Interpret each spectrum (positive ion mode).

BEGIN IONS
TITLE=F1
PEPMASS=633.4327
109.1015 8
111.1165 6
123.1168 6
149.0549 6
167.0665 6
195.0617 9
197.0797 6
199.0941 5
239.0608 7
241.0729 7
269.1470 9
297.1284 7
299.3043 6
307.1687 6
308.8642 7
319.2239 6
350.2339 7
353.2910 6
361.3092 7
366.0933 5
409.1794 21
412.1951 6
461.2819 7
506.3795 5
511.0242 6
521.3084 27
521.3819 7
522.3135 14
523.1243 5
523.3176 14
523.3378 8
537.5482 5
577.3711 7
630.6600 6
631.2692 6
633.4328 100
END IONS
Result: Precursor loses C4H8 to 577.3711. Small ions: 123.1168 C9H15+, 111.1165 C8H15+, 109.1015 C8H13+. Retention 10.8 min.

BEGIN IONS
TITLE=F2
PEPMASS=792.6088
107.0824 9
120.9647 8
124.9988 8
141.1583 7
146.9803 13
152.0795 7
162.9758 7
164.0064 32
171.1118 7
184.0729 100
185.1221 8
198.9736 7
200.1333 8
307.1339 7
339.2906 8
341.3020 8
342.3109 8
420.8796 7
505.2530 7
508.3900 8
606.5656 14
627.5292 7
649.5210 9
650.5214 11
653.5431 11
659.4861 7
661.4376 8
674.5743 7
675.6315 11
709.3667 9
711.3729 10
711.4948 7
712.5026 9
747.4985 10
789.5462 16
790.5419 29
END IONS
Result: Peaks explained: 674.5743 C42H76NO5+, 653.5431 C36H78O7P+, 341.3020 C21H41O3+, 124.9988 C2H6O4P+. Tentative composition C43H87NO9P+. Estimated probability 0.57. Retention 11.5 min.

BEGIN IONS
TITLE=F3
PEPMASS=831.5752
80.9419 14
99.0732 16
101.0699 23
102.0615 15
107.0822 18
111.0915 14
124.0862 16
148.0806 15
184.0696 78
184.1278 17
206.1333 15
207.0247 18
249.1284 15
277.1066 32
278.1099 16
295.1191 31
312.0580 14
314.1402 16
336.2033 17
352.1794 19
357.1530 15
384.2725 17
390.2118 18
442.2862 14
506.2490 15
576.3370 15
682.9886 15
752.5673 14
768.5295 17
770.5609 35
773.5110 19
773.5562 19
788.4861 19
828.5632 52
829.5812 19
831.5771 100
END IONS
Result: Small ions: 111.0915 C6H11N2+, 101.0699 C4H9N2O+. Retention 11.2 min.

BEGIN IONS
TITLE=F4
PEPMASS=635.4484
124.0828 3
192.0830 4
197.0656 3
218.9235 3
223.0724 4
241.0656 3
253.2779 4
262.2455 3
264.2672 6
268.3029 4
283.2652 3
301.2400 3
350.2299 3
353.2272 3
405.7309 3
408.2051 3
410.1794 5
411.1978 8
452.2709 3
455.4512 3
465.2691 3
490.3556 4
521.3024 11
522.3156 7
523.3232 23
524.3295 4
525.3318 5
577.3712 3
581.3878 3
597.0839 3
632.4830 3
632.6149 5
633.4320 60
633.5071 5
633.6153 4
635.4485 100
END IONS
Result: Tentative composition C35H64NaO8+. This ion alone may not settle the call. Retention 10.9 min.

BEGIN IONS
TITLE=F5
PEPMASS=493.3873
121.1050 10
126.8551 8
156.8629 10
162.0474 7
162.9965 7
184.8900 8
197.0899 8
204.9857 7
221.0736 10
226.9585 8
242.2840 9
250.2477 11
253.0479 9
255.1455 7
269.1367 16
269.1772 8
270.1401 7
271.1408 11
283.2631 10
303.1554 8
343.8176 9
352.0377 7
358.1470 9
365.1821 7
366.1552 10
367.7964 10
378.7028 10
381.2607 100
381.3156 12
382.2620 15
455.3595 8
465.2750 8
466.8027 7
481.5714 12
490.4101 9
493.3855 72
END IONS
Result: C28H54NaO5+; most likely C28H54O5 as [M+Na]+. No structure assigned. This scan alone may not settle the call. Estimated probability 0.78. Retention 11.4 min.
Candidates for C28H54O5 [M+Na]+, with the chance of each: 2-ethylhexyl 6-[6-(2-ethylhexoxy)-6-oxohexoxy]hexanoate, CCCCC(CC)COC(=O)CCCCCOCCCCCC(=O)OCC(CC)CCCC (0.17) | not listed (0.83)

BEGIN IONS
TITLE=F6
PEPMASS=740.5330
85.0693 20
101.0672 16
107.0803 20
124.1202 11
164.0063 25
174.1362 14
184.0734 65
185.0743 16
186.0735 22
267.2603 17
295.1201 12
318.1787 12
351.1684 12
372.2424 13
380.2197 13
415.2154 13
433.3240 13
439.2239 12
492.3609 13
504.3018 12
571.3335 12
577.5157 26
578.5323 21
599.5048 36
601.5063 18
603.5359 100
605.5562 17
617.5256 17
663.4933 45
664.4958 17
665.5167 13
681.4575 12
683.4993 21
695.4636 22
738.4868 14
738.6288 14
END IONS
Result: Precursor loses C3H9N to 681.4575. Small ions: 107.0803 C3H11N2O2+. Retention 10.1 min.

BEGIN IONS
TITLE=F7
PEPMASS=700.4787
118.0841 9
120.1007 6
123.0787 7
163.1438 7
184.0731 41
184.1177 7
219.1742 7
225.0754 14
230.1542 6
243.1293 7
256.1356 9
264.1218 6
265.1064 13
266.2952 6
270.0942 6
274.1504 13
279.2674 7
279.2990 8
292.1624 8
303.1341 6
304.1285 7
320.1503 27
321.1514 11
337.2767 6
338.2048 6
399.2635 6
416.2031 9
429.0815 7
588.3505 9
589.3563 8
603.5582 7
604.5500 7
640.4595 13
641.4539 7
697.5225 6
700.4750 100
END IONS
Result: Precursor loses C2H4O2 to 640.4595. Small ions: 120.1007 C5H14NO2+. Retention 10.4 min.

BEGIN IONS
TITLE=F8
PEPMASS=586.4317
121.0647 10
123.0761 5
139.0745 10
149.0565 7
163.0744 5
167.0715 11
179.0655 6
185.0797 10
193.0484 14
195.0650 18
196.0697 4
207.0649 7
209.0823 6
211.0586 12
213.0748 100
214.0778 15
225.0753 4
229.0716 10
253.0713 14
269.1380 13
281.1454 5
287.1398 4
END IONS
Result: Assigned ions: 213.0748 C10H13O5+, 195.0650 C10H11O4+. Tentative composition C32H60NO8+. Estimated probability 0.59. Retention 10.1 min.

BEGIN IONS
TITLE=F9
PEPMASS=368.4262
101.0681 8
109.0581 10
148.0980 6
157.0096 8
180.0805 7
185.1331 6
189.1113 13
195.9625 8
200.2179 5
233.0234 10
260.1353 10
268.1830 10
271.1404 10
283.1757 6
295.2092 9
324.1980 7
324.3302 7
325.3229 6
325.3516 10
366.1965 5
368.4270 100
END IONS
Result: Tentative composition C25H54N+. This scan alone may not settle the call. Retention 11.6 min.

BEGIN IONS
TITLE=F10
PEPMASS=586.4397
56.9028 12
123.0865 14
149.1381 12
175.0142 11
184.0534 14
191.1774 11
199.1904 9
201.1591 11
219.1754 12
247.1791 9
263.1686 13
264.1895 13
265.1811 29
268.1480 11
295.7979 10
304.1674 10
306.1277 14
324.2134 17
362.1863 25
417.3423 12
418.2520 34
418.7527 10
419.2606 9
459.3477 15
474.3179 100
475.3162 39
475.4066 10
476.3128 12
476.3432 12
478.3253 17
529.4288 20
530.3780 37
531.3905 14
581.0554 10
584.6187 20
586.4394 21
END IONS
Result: Tentative composition C38H56N3O2+. This scan alone may not settle the call. Retention 11.7 min.

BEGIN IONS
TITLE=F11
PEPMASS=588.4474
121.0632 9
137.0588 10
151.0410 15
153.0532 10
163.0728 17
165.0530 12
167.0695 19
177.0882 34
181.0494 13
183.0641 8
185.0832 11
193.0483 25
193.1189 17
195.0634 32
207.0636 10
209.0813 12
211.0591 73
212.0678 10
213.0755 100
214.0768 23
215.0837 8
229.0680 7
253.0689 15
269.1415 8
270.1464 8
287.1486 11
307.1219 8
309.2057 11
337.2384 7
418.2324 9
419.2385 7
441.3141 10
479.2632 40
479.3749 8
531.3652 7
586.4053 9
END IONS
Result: C32H62NO8+; most likely C32H58O8 as [M+NH4]+. No structure assigned. This ion alone may not settle the call. Estimated probability 0.75. Retention 10.2 min.

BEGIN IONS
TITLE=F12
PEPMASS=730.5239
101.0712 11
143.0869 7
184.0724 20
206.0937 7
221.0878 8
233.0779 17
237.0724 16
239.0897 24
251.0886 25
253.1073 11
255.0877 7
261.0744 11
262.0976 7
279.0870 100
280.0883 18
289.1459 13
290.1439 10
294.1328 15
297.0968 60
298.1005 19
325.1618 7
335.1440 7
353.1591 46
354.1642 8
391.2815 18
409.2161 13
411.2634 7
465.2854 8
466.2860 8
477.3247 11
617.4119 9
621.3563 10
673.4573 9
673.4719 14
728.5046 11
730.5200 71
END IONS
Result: Tentatively Ibrexafungerp, CC(C)C(C)C1(C)CCC2(C)C3CCC4C5(COCC4(C)C(OCC(C)(N)C(C)(C)C)C(n4ncnc4-c4ccncc4)C5)C3=CCC2(C)C1C(=O)O or a related isomer (C44H67N5O4, [M+H]+). This scan alone may not settle the call. Estimated probability 0.51. Retention 11.1 min.

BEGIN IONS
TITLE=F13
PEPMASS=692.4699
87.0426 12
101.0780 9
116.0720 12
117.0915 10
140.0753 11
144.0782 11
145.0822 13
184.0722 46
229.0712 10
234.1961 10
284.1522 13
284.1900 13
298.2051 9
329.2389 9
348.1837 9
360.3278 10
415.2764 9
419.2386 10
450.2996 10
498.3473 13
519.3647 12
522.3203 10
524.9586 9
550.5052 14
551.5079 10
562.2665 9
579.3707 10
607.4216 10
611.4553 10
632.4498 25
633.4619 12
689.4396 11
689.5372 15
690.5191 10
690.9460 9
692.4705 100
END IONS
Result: Precursor loses C2H4O2 to 632.4498. Small ions: 117.0915 C6H13O2+, 87.0426 C4H7O2+. Retention 10.0 min.

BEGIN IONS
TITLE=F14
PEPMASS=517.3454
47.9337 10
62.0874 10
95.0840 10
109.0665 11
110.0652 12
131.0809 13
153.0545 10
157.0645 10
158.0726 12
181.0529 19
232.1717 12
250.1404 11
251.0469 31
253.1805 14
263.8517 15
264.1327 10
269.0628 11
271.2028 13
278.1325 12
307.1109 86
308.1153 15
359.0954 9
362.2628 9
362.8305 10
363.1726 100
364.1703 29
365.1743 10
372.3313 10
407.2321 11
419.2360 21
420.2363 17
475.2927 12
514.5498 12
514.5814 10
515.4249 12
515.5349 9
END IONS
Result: C31H50O4P+; most likely C31H49O4P as [M+H]+. No structure assigned. This scan alone may not settle the call. Estimated probability 0.88. Retention 10.4 min.
Candidates for C31H49O4P [M+H]+, with the chance of each: CC(C)OP(=O)(Oc1ccc(C(C)(C)C)cc1C(C)(C)C)Oc1ccc(C(C)(C)C)cc1C(C)(C)C (in silico) (0.11) | CCCOP(=O)(Oc1ccc(C(C)(C)C)cc1C(C)(C)C)Oc1ccc(C(C)(C)C)cc1C(C)(C)C (in silico) (0.05) | not listed (0.84)

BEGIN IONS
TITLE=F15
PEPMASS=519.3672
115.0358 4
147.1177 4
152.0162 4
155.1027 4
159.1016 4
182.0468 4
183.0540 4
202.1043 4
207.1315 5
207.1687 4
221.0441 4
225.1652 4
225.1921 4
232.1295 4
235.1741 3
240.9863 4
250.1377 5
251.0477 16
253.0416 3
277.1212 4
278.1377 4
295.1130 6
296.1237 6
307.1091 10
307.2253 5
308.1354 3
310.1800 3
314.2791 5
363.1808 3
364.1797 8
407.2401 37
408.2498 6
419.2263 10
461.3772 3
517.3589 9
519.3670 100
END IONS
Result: Tentative composition C29H52NaO6+. This scan alone may not settle the call. Retention 10.4 min.

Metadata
Instrument: maXis
Run type: blank
Study: 3D WinCF Tubes
Tags: cystic fibrosis
